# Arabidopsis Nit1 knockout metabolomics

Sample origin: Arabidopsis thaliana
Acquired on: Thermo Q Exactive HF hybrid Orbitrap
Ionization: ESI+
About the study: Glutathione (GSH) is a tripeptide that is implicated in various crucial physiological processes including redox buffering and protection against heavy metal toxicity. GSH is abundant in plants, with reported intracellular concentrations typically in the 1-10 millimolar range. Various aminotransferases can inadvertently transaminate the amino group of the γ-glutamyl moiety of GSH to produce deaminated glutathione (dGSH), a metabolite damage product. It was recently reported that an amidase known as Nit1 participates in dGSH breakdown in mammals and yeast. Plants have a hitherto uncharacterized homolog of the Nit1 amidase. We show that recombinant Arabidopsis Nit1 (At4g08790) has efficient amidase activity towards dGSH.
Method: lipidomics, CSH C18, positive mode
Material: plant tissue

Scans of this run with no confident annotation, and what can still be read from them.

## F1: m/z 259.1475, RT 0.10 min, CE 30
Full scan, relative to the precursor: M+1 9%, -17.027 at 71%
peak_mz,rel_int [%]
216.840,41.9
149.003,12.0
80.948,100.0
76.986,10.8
Best ion formula, uncertain: C12H23N2O2S+. This ion alone may not settle the call.

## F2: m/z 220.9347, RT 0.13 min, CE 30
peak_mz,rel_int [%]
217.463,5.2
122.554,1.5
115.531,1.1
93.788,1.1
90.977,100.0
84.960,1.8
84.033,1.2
Reads as inorganic or metal-containing ion. A better scan would help confirm this. Confidence 0.78.

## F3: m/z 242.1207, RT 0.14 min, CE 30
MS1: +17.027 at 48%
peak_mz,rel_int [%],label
242.121,100.0,precursor
219.241,2.3,
214.090,1.7,C10H16NO2S+
196.080,1.0,C10H14NOS+
182.063,1.2,C9H12NOS+
106.065,12.0,C7H8N+
Best ion formula, uncertain: C12H20NO2S+. A better scan would help confirm this. Confidence 0.85.

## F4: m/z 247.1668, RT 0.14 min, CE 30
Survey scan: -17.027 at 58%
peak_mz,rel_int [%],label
247.167,4.2,precursor
219.242,2.4,
206.140,1.9,
165.114,1.9,
124.087,100.0,C6H10N3+
83.061,1.3,
72.014,1.1,
Best ion formula, uncertain: C12H19N6+. Confidence 0.74.

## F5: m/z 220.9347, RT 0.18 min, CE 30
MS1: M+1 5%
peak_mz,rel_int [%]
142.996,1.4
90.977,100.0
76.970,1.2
Reads as inorganic or metal-containing ion. A better scan would help confirm this. Confidence 0.78.

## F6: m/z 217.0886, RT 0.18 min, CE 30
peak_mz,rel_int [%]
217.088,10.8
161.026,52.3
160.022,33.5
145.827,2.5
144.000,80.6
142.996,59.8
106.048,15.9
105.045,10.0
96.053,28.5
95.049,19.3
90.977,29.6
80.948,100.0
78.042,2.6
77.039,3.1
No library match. Formula: undetermined. Losses from the precursor: C4H8 to 161.026. Small ions: 95.049 C6H7O+.

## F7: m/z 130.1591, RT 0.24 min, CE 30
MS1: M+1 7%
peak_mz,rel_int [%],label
130.159,100.0,precursor
99.395,1.6,
88.112,48.5,C5H14N+
74.096,9.4,C4H12N+
Composition C8H20N+; not identified further. Likely class: Organonitrogen compounds. Confidence 1.00.

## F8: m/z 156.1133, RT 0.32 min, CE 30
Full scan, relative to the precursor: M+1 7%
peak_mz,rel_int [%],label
156.113,15.6,precursor
112.075,5.5,C6H10NO+
111.092,100.0,C6H11N2+
84.081,13.4,C5H10N+
C7H14N3O+; most likely C7H13N3O as [M+H]+. No structure assigned. Likely class: Carboxylic acids and derivatives. Confidence 0.71.

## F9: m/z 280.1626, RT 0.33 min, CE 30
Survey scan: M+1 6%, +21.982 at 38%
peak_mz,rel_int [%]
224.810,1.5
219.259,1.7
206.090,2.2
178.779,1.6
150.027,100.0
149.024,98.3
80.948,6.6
Composition C16H23O4+; not identified further. The selected precursor is its M+1 isotope peak.

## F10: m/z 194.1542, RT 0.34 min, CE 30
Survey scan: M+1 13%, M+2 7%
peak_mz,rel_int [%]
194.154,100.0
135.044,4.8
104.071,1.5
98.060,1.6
Composition C12H20NO+; not identified further. This ion alone may not settle the call.

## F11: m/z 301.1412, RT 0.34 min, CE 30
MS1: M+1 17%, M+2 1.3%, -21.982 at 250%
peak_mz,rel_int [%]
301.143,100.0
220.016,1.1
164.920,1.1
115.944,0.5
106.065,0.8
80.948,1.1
Composition C16H22NaO4+; not identified further. This ion alone may not settle the call.

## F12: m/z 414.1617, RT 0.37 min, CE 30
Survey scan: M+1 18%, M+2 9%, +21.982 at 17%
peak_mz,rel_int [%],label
252.109,91.1,C10H22NO2S2+
214.914,3.2,
203.110,3.3,
202.126,9.8,C10H20NOS+
185.123,28.4,
184.116,82.8,C10H18NS+
170.100,22.5,C9H16NS+
138.128,100.0,C9H16N+
136.112,37.5,C9H14N+
134.097,27.1,C9H12N+
110.097,18.1,C7H12N+
96.978,6.2,CH5OS2+
96.081,77.5,C6H10N+
95.085,4.1,C7H11+
93.070,3.9,
85.028,9.6,C4H5O2+
83.073,13.6,
82.065,4.4,C5H8N+
C16H32NO7S2+; most likely C16H31NO7S2 as [M+H]+. No structure assigned. Likely class: Organooxygen compounds. Confidence 0.76.
Ranked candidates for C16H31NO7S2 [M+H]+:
CS(=O)CCCCCCCCC(=NO)SC1OC(CO)C(O)C(O)C1O, p=0.15
something else, p=0.85

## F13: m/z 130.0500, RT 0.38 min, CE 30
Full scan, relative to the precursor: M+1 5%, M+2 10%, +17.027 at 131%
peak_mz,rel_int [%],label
130.050,28.5,precursor
102.055,3.2,
88.112,2.6,
85.029,5.9,C4H5O2+
84.045,100.0,C4H6NO+
Composition C5H8NO3+; not identified further. Confidence 1.00.
Ranked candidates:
glutamic acid, NC(CCC(=O)O)C(=O)O as [M+H-H2O]+, p=0.27
Pyroglutamic acid, O=C1CCC(C(=O)O)N1 as [M+H]+, p=0.04
something else, p=0.69

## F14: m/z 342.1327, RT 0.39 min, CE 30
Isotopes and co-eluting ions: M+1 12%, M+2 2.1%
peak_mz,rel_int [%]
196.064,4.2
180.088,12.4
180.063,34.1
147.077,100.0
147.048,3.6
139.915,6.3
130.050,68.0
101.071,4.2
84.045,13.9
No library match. Formula: undetermined. Small ions: 147.077 C5H11N2O3+, 130.050 C5H8NO3+, 84.045 C4H6NO+.

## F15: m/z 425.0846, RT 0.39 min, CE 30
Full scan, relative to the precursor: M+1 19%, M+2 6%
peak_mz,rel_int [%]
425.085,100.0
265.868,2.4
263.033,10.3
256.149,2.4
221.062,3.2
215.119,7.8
Best ion formula, uncertain: C20H18NaO9+. A better scan would help confirm this.

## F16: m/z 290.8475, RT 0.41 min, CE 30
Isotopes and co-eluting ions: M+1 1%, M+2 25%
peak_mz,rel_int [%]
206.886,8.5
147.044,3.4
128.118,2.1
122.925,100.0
Reads as inorganic or metal-containing ion. Confidence 0.80.

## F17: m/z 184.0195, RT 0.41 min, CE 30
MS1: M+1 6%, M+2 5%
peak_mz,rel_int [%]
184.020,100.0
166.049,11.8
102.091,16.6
Reads as inorganic or metal-containing ion. A better scan would help confirm this. Confidence 0.78.

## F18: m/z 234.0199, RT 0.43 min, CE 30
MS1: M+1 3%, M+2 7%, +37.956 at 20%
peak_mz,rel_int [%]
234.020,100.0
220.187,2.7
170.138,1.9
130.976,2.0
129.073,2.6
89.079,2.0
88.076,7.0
Composition C6H13KNO4S+; not identified further. This ion alone may not settle the call.

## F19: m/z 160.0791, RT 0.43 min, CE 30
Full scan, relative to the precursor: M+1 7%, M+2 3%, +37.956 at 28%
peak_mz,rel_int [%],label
160.079,93.9,precursor
146.060,2.2,
145.052,27.6,
143.053,3.1,
142.996,3.2,
129.057,2.9,
128.050,8.6,
117.058,11.4,
115.058,17.9,C6H11S+
112.076,3.9,
105.045,2.5,
101.042,1.9,
96.081,100.0,C6H10N+
95.049,15.4,C6H7O+
81.058,1.8,
79.054,13.5,C6H7+
74.990,3.2,
70.065,5.5,C4H8N+
Best ion formula, uncertain: C7H14NOS+. This spectrum alone may not be enough to confirm it. Confidence 0.83.
Ranked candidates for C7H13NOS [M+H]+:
6-methylsulfinylhexanenitrile, C[S+]([O-])CCCCCC#N, p=0.44
6-(methylthio)hexanenitrile oxide, CSCCCCCC#[N+][O-], p=0.05
something else, p=0.51

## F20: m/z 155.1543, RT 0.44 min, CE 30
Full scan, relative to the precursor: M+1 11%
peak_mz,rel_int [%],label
155.154,100.0,precursor
109.101,1.2,C8H13+
83.086,2.1,C6H11+
73.076,24.1,C3H9N2+
C9H19N2+; most likely C9H18N2 as [M+H]+. No structure assigned. Confidence 0.77.
Ranked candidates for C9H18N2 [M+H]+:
1-cyclohexylpyrazolidine, C1CCC(N2CCCN2)CC1, p=0.07
N'-cyclohexyl-N,N-dimethylmethanimidamide, CN(C)C=NC1CCCCC1, p=0.05
something else, p=0.88

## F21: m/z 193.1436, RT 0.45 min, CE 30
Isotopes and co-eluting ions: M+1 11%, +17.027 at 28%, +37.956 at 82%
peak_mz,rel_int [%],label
193.144,7.7,precursor
175.148,2.5,
175.115,27.8,
175.079,7.5,
165.054,2.4,
161.060,3.0,
149.080,11.6,
134.055,3.1,
133.102,2.7,
133.064,2.3,
133.029,4.4,
117.091,100.0,C6H13O2+
117.053,4.3,
111.117,19.5,C8H15+
109.101,2.7,
105.071,2.3,
99.080,9.9,C6H11O+
83.086,3.5,
C9H21O4+; most likely C9H20O4 as [M+H]+. No structure assigned. Likely class: Organooxygen compounds. Confidence 0.86.

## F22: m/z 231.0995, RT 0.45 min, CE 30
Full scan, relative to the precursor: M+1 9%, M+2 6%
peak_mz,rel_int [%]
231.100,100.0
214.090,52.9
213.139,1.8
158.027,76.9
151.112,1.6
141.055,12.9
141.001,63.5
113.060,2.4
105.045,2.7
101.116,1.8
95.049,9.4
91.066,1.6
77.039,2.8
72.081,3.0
Composition C9H20KO4+; not identified further. This ion alone may not settle the call. Some main peaks are unassigned, so the spectrum may be mixed.

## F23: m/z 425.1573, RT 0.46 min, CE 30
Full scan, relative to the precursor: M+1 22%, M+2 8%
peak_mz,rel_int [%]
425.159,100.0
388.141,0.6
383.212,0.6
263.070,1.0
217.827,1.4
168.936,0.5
Best ion formula, uncertain: C22H26NaO7+.

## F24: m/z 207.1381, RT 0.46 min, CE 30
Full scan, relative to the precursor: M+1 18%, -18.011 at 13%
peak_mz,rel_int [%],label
207.138,52.4,precursor
189.127,23.5,C13H17O+
189.095,14.3,
175.039,100.0,
165.128,15.8,C11H17O+
163.112,10.3,C11H15O+
161.133,16.1,C12H17+
149.096,36.2,C10H13O+
147.117,13.9,C11H15+
147.044,51.4,
123.117,12.2,C9H15+
123.081,51.0,C8H11O+
121.101,12.2,C9H13+
119.086,12.8,C9H11+
119.049,46.5,C8H7O+
107.086,14.7,C8H11+
95.086,56.0,C7H11+
91.054,18.4,C7H7+
Composition C13H19O2+; not identified further. Confidence 0.98.
Ranked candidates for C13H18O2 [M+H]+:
3,5,5-trimethyl-4-[(E)-3-oxobut-1-enyl]cyclohex-2-en-1-one, CC(=O)C=CC1C(C)=CC(=O)CC1(C)C, p=0.08
4-Oxo-b-ionone, CC(=O)C=CC1=C(C)C(=O)CCC1(C)C, p=0.03
something else, p=0.89

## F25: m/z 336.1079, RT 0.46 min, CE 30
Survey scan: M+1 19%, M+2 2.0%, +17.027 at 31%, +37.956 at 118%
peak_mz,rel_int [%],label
336.108,3.1,precursor
305.090,3.1,
304.082,3.9,
198.055,1.0,
160.076,100.0,C10H10NO+
146.060,2.2,
145.052,9.3,
132.044,1.2,
130.065,5.7,C9H8N+
128.050,1.6,
117.057,2.7,
Tentatively COn1cc(CC2(O)C(=O)OC3C(O)COC32O)c2ccccc21 or a related isomer (C16H17NO7, [M+H]+). Confidence 0.55.
Ranked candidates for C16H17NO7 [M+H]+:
COn1cc(CC2(O)C(=O)OC3C(O)COC32O)c2ccccc21, p=0.55
something else, p=0.45
